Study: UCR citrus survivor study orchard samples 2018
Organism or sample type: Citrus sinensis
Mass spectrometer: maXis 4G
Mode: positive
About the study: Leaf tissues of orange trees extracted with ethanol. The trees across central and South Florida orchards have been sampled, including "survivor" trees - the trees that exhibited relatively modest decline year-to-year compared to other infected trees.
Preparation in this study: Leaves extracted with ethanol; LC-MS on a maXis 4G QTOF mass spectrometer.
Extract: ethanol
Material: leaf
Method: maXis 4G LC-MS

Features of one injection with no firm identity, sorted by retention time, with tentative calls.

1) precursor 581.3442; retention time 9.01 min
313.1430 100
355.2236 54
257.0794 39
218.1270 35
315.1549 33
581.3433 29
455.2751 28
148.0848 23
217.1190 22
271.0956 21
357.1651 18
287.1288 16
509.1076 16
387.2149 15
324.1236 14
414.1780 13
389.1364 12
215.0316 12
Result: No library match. Formula: undetermined.

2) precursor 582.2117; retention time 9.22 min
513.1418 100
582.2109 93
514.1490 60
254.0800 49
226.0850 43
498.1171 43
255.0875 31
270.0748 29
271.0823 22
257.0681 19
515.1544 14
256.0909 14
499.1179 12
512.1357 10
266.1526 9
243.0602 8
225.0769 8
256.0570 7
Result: Best ion formula, uncertain: C34H32NO8+.
Peak formulas, by exact mass: 582.2109: C34H32NO8+ (precursor) | 514.1490: C29H24NO8+ loss of C5H8 | 513.1418: C29H23NO8+• | 498.1171: C28H20NO8+ loss of C6H12 | 271.0823: C15H13NO4+• | 270.0748: C15H12NO4+ | 266.1526: C18H20NO+ | 257.0681: C14H11NO4+• | 255.0875: C15H13NO3+• | 254.0800: C15H12NO3+ | 226.0850: C14H12NO2+

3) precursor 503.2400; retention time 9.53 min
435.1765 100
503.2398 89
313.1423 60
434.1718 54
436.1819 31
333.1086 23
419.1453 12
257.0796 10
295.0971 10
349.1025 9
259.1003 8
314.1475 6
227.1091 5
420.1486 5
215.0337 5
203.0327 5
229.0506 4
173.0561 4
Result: Best ion formula, uncertain: C29H36NaO6+.
Peak formulas, by exact mass: 503.2398: C29H36NaO6+ (precursor) | 435.1765: C24H28NaO6+ loss of C5H8 | 419.1453: C23H24NaO6+ loss of C6H12 | 349.1025: C19H18NaO5+ loss of C10H18O | 333.1086: C19H18NaO4+ loss of C10H18O2 | 313.1423: C19H21O4+ loss of C10H15NaO2 | 257.0796: C15H13O4+ | 215.0337: C12H7O4+ | 203.0327: C11H7O4+ | 173.0561: C9H10NaO2+

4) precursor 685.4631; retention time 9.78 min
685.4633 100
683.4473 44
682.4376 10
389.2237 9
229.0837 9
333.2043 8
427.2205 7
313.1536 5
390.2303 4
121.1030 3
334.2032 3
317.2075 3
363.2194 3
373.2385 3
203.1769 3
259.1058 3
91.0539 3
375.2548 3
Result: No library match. Formula: undetermined. Low-mass fragments fit 91.0539 C7H7+.

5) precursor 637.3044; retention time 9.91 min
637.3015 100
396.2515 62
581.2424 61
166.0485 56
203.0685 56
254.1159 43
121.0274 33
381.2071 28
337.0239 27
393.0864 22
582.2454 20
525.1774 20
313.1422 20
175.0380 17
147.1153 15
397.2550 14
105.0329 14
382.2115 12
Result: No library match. Formula: undetermined. Precursor loses C4H8 to 581.2424.

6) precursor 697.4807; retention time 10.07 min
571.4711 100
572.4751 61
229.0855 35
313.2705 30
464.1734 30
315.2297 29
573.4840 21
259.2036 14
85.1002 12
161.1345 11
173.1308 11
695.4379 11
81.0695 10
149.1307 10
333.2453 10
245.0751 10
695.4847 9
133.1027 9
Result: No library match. Formula: undetermined. Low-mass fragments fit 85.1002 C6H13+, 81.0695 C6H9+.

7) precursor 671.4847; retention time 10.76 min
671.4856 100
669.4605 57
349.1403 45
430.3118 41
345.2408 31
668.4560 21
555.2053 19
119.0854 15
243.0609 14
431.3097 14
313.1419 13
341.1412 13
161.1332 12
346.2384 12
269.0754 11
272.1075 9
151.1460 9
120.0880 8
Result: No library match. Formula: undetermined. Low-mass fragments fit 119.0854 C9H11+.

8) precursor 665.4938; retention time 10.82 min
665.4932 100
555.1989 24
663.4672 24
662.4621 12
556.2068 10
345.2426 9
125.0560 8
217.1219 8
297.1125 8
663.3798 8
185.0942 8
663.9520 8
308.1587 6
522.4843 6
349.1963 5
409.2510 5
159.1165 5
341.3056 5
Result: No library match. Formula: undetermined. Low-mass fragments fit 159.1165 C12H15+.

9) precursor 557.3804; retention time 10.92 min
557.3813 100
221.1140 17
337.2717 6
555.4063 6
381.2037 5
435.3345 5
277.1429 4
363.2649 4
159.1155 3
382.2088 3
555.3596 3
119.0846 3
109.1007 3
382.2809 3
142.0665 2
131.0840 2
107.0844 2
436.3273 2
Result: Best ion formula, uncertain: C34H53O6+. A better scan would help confirm this.

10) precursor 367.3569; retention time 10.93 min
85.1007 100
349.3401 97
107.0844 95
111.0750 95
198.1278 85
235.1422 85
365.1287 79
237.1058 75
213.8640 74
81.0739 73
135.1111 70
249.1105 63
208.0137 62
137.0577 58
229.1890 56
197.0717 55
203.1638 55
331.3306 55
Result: Best ion formula, uncertain: C24H47O2+. Much of the strong signal is not assigned to this ion.

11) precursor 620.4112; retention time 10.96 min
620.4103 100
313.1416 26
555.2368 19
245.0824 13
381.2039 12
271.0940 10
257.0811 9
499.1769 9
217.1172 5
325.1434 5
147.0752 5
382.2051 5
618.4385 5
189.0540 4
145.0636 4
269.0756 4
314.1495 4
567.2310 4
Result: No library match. Formula: undetermined. Low-mass fragments fit 147.0752 C5H11N2O3+.

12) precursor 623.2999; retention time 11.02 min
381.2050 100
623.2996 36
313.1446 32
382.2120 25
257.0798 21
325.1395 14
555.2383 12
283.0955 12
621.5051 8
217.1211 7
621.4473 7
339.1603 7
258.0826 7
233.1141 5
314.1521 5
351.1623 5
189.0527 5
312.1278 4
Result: C39H43O7+; most likely C39H42O7 as [M+H]+. No structure assigned. A better scan would help confirm this.
Peak formulas, by exact mass: 623.2996: C39H43O7+ (precursor) | 382.2120: C24H30O4+• | 381.2050: C24H29O4+ | 283.0955: C17H15O4+ | 257.0798: C15H13O4+ | 217.1211: C14H17O2+

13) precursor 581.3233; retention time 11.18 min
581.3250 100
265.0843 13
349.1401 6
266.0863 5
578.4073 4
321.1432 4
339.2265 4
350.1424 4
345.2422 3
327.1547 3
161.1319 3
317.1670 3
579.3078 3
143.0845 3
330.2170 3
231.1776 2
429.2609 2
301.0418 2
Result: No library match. Formula: undetermined. Low-mass fragments fit 161.1319 C12H17+, 143.0845 C11H11+.

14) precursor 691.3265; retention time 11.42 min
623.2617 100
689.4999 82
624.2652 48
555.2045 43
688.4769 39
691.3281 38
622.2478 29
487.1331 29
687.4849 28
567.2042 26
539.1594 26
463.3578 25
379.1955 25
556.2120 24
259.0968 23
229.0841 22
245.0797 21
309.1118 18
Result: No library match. Formula: undetermined. Precursor loses C5H8 to 623.2617.

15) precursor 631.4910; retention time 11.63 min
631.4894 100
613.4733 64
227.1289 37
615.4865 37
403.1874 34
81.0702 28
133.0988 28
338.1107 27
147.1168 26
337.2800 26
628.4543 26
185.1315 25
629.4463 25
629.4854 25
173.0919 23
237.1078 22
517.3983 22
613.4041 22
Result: Best ion formula, uncertain: C39H67O6+. A better scan would help confirm this. Much of the strong signal is not assigned to this ion.

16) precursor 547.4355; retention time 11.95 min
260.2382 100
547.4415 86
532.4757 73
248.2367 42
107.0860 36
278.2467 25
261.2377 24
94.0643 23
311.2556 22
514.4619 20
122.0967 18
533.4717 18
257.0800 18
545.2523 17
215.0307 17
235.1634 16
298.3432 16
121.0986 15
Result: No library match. Formula: undetermined. Low-mass fragments fit 94.0643 C6H8N+.

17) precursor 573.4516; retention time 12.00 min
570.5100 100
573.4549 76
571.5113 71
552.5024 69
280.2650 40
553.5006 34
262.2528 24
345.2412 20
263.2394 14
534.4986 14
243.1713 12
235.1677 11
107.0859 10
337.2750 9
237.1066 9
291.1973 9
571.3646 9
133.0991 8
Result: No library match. Formula: undetermined.

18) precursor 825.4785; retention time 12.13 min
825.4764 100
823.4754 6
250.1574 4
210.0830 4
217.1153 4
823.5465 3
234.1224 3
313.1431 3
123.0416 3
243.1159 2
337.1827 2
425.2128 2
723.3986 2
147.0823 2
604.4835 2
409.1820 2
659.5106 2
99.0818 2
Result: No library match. Formula: undetermined.

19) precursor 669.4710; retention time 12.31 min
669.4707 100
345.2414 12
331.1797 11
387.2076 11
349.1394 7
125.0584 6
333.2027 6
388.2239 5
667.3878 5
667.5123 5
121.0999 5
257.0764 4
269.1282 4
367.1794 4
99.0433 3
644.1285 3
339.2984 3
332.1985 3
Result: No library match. Formula: undetermined. Low-mass fragments fit 121.0999 C9H13+.

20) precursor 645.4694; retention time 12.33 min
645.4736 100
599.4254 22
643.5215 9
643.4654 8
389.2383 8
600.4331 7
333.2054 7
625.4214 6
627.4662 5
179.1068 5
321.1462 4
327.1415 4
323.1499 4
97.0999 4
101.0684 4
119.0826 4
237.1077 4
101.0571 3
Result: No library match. Formula: undetermined. Precursor loses C2H6O to 599.4254.

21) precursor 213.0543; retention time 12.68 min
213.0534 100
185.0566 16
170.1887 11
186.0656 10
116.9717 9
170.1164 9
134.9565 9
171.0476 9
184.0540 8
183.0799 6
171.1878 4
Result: Best ion formula, uncertain: C13H9O3+. A better scan would help confirm this.

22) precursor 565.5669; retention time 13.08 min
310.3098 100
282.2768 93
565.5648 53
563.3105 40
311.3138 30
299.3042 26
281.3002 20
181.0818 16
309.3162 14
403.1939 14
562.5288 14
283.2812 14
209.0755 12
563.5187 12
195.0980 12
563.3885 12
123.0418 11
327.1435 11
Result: Best ion formula, uncertain: C36H73N2O2+. A better scan would help confirm this.

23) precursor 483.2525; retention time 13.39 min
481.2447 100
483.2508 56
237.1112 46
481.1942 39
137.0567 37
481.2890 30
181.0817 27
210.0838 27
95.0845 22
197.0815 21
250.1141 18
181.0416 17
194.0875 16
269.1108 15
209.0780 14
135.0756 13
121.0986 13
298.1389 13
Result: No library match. Formula: undetermined. Low-mass fragments fit 95.0845 C7H11+.

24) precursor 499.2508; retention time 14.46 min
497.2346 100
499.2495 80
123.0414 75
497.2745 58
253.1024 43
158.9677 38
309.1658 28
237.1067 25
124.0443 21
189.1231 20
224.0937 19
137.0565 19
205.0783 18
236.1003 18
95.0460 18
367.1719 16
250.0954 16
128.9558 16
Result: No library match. Formula: undetermined.

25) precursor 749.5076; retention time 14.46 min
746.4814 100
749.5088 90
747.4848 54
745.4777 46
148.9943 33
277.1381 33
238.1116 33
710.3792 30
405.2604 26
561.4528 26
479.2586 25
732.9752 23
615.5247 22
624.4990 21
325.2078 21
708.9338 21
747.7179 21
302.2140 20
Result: Best ion formula, uncertain: C41H75NaO8P+.

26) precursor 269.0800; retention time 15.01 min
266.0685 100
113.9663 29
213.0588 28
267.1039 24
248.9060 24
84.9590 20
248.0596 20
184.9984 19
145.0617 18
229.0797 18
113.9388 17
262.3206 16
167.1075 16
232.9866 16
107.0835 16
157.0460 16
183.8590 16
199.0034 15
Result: Best ion formula, uncertain: C16H13O4+. Much of the strong signal is not assigned to this ion.
